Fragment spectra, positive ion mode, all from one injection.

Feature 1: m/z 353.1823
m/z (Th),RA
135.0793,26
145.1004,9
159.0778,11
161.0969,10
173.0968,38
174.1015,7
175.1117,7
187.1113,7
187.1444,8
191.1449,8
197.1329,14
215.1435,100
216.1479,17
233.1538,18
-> Best ion formula, uncertain: C16H25N4O5+. This spectrum alone may not be enough to confirm it. Estimated probability 0.55. Observed at 574 s.

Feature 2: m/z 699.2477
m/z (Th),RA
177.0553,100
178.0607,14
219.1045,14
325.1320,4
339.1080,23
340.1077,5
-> Best ion formula, uncertain: C32H43O17+. Estimated probability 0.57. Observed at 530 s.

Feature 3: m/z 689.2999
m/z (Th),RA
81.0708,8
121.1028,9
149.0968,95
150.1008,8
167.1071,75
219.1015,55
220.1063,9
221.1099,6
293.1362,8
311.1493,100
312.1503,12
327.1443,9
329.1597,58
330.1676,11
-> Best ion formula, uncertain: C32H49O16+. Estimated probability 0.75. Observed at 482 s.

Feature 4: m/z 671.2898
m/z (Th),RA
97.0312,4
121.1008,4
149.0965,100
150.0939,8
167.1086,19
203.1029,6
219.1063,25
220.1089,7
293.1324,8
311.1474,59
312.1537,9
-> Best ion formula, uncertain: C32H47O15+. Another ion of the same compound would help confirm this. Estimated probability 0.73. Observed at 501 s.

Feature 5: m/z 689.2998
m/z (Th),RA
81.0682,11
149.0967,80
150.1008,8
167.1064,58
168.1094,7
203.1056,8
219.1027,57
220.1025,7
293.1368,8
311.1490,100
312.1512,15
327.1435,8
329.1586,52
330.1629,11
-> Main product ions: 329.1586 C16H25O7+, 311.1490 C16H23O6+, 219.1027 C13H15O3+, 167.1064 C10H15O2+, 149.0967 C10H13O+, 81.0682 C6H9+. Best ion formula, uncertain: C32H49O16+. Estimated probability 0.75. Observed at 526 s.

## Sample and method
Organism: Eremophila scoparia
Acquired on: micrOTOF-Q II
Sample: material: leaf extract; setting: eremean; phylogenetic clade: h3
Data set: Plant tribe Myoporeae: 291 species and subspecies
